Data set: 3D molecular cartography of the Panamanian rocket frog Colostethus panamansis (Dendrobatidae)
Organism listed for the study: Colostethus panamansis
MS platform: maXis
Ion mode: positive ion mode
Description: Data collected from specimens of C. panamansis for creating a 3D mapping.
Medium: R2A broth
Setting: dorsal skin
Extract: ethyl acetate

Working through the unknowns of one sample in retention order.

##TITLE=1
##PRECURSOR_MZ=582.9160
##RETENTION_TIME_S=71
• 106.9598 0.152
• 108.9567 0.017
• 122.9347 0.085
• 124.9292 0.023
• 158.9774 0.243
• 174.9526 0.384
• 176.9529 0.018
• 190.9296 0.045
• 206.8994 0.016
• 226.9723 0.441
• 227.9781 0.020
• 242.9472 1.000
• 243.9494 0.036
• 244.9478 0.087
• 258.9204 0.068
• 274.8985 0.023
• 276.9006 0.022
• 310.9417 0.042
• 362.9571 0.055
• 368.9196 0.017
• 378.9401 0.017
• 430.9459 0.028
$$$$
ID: Likely inorganic or metal-containing ion. Confidence 0.80.

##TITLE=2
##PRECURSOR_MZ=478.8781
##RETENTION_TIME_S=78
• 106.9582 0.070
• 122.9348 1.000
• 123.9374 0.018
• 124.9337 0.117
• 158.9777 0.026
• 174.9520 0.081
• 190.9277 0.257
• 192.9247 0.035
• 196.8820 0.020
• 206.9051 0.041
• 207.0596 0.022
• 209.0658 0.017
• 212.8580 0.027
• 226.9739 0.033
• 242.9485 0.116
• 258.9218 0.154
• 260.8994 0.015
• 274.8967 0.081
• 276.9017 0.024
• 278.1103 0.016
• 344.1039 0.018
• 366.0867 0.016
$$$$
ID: Likely inorganic or metal-containing ion. Confidence 0.80.

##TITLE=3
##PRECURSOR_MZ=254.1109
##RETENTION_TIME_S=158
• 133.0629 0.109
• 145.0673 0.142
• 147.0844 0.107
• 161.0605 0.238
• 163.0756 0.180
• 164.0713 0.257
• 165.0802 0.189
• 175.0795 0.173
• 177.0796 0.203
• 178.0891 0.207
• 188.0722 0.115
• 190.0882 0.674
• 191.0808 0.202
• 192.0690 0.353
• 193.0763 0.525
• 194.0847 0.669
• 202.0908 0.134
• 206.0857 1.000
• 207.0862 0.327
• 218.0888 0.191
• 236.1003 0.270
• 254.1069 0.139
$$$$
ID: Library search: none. No confident formula. Losses from the precursor: H2O to 236.1003, 2 H2O to 218.0888.

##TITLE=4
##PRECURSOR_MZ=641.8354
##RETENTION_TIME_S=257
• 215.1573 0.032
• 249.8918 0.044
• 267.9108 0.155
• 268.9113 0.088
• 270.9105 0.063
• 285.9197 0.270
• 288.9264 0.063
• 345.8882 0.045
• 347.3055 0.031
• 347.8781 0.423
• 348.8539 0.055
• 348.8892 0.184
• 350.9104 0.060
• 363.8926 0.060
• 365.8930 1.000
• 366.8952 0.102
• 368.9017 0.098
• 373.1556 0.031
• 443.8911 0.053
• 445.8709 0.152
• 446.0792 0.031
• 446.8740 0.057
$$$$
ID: Likely inorganic or metal-containing ion. Confidence 0.80.

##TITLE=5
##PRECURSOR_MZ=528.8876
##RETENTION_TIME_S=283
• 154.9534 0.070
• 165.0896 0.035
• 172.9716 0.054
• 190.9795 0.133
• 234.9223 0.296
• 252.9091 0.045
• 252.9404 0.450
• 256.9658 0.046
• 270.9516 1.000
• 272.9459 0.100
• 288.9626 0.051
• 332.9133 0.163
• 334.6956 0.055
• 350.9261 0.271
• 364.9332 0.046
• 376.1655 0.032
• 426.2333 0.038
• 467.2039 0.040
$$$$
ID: Likely inorganic or metal-containing ion. Confidence 0.80.

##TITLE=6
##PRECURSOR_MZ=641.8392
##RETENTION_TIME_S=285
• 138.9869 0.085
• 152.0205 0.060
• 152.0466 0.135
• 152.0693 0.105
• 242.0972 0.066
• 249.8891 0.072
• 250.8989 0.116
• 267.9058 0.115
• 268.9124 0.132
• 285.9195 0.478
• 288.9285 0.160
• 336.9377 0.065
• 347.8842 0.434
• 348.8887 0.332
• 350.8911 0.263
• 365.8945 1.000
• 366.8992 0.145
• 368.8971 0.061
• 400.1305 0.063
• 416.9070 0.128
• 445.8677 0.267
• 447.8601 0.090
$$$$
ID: Likely inorganic or metal-containing ion. Confidence 0.80.

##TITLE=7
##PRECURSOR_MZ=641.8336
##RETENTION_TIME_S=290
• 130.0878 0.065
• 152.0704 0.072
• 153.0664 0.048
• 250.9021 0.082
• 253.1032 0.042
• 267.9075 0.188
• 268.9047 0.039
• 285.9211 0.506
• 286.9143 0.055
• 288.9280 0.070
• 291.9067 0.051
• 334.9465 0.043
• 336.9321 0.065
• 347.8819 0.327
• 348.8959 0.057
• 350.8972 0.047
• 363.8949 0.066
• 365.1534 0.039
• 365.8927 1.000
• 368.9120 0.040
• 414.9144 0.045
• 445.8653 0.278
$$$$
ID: Likely inorganic or metal-containing ion. Confidence 0.80.

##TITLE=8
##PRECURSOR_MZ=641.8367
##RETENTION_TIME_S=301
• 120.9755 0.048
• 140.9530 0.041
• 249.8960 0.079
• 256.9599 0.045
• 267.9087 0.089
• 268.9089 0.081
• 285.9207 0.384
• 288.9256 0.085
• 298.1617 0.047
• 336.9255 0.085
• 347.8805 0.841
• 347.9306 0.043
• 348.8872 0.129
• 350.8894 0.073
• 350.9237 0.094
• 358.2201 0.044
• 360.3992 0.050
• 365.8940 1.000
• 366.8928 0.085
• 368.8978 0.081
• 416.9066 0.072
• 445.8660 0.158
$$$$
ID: Likely inorganic or metal-containing ion. Confidence 0.80.

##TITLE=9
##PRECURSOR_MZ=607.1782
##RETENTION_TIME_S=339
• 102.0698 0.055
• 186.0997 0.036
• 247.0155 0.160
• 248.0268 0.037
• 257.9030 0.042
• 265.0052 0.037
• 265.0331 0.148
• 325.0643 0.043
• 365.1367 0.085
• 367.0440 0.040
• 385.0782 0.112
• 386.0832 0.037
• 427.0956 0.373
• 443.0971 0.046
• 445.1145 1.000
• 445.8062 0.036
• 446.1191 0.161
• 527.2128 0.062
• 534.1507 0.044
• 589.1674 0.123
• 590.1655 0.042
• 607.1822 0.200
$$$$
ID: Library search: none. Ranked ion formulas (unconfirmed): C32H31O12+, score 0.67. Top candidate: [M+H]+ of C32H30O12. If C32H31O12+: fragments: 589.1674 C32H29O11+, 445.1145 C22H21O10+, 443.0971 C22H19O10+, 427.0956 C29H15O4+, 385.0782 C16H17O11+, 367.0440 C19H11O8+, 265.0331 C12H9O7+. Losses from the precursor: H2O to 589.1674.

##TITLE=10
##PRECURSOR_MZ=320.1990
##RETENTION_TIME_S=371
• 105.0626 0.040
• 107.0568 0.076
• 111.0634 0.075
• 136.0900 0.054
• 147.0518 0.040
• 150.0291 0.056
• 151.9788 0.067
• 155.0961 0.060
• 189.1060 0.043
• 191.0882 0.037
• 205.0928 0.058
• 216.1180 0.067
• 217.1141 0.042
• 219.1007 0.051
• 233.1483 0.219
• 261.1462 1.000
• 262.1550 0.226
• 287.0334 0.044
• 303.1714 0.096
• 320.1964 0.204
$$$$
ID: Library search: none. Ranked ion formulas (unconfirmed): C15H31NO4P+, score 0.38; C17H26N3O3+, score 0.31.

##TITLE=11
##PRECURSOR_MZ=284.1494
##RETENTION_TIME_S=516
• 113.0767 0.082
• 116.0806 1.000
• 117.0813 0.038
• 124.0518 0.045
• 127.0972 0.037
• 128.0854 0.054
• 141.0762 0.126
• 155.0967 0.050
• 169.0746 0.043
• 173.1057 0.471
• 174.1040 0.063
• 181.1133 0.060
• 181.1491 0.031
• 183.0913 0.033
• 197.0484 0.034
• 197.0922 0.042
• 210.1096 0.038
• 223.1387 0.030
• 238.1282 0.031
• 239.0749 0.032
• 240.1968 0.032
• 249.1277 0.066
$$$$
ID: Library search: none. No confident formula.

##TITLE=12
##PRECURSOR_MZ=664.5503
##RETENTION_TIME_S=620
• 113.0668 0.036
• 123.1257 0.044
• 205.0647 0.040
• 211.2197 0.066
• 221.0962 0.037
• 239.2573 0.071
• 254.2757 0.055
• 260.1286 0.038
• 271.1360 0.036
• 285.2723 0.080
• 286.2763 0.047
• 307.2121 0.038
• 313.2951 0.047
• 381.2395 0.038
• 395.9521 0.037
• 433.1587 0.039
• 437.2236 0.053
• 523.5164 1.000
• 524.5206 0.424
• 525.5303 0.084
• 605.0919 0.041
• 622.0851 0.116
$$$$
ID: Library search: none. Ranked ion formulas (unconfirmed): C40H74NO6+, score 0.33.

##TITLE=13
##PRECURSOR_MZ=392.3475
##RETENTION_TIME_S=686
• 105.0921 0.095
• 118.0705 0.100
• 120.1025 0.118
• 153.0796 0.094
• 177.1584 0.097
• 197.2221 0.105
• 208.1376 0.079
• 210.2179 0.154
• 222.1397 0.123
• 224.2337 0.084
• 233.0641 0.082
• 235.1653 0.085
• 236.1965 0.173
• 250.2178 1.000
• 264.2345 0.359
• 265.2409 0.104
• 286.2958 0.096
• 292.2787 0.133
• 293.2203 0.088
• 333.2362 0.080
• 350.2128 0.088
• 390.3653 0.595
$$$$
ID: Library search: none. No confident formula. Low-mass fragments fit 120.1025 C5H14NO2+, 105.0921 C5H13O2+.

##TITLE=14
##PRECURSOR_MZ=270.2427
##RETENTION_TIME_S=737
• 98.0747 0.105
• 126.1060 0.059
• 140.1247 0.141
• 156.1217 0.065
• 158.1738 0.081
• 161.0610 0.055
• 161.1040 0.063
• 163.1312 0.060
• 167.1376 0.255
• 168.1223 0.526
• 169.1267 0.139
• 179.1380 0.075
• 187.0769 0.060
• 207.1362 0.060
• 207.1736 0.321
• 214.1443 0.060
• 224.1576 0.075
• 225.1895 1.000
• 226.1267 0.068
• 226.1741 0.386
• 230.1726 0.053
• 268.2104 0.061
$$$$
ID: Tentative composition C16H32NO2+. Some main peaks are unassigned, so the spectrum may be mixed.

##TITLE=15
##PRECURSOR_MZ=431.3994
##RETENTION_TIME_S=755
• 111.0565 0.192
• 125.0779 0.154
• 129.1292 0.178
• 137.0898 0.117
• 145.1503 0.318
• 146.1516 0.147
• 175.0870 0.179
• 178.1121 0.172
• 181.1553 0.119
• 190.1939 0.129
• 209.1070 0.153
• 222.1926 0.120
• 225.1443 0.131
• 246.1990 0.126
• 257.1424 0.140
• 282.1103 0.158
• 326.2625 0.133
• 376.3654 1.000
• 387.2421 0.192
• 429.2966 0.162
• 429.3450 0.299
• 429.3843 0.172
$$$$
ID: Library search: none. No confident formula. Low-mass fragments fit 129.1292 C8H17O+, 111.0565 C5H7N2O+.

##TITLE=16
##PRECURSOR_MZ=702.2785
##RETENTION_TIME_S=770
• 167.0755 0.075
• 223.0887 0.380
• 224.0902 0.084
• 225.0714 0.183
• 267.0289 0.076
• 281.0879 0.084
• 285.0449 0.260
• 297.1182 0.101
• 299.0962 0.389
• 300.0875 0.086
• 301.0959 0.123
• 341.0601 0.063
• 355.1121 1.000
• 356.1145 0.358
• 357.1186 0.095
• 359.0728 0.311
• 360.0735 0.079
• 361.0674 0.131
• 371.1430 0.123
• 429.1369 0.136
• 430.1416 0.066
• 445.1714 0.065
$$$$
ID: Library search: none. Ranked ion formulas (unconfirmed): C32H48NO14S+, score 0.21.

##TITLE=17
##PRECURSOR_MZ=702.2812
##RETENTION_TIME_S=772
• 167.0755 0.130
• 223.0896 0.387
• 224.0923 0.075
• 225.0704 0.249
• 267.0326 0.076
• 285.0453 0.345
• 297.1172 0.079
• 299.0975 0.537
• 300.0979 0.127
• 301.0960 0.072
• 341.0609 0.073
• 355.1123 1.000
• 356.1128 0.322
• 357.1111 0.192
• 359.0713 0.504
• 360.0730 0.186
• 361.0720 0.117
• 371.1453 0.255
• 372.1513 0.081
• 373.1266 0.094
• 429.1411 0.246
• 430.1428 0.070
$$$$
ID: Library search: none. Ranked ion formulas (unconfirmed): C32H48NO14S+, score 0.19.

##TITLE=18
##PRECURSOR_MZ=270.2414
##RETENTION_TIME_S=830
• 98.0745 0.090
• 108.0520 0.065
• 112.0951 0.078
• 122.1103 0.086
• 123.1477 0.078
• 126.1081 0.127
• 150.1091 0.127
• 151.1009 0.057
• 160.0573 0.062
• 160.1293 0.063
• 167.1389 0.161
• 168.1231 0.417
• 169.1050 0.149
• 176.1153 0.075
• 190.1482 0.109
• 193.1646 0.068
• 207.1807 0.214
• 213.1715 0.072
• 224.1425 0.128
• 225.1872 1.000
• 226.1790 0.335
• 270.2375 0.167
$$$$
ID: Tentative composition C16H32NO2+.

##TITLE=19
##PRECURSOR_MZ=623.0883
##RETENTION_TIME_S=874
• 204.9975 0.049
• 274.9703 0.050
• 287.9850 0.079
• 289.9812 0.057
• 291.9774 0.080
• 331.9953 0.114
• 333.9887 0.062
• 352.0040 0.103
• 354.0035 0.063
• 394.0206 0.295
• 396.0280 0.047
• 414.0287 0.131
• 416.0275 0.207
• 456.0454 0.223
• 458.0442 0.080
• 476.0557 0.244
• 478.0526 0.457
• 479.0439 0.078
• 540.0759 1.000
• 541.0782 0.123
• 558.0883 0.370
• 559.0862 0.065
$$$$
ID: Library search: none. Ranked ion formulas (unconfirmed): C18H29N2O18P2+, score 0.10.

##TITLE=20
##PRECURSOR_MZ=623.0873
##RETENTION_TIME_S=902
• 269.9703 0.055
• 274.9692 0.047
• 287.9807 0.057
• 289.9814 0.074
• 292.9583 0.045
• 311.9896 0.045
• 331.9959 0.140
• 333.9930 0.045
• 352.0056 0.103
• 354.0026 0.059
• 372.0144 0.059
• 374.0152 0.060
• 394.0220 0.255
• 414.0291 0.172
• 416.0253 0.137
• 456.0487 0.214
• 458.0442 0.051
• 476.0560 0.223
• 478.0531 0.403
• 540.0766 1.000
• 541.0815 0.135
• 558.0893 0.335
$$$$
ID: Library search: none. Ranked ion formulas (unconfirmed): C18H29N2O18P2+, score 0.09.

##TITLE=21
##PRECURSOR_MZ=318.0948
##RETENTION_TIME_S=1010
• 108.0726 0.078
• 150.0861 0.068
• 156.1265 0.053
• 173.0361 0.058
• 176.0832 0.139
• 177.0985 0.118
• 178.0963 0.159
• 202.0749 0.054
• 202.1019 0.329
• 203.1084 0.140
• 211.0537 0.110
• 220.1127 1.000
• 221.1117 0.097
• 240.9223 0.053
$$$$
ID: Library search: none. Ranked ion formulas (unconfirmed): C12H20N3O3S2+, score 0.12.

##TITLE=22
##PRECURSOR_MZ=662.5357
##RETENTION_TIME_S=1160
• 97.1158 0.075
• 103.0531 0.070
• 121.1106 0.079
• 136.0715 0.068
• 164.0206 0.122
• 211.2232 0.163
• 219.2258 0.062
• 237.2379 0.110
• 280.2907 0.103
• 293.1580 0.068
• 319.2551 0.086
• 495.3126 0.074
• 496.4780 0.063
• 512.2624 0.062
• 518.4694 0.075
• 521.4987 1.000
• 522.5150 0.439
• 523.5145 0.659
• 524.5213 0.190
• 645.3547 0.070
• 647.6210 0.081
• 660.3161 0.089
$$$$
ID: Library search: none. Ranked ion formulas (unconfirmed): C40H72NO6+, score 0.28.
